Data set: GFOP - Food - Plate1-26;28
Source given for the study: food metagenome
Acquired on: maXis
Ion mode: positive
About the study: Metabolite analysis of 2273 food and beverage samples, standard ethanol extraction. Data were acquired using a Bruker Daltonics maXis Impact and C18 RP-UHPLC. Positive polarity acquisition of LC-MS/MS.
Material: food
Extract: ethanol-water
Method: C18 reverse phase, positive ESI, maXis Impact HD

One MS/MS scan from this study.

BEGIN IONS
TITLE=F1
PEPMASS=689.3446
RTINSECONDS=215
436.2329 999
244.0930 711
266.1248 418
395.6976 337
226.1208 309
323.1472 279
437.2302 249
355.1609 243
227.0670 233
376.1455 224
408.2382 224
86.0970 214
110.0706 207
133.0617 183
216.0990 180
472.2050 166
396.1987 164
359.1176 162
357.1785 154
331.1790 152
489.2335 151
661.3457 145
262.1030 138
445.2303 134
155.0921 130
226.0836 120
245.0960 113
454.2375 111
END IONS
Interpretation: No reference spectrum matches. No formula scored well. Fragments with one fitting formula: 155.0921 C6H11N4O+, 110.0706 C5H8N3+, 86.0970 C5H12N+. Commonly read as 110.0706 (histidine immonium), 86.0970 (leucine or isoleucine immonium), though other structures fit.
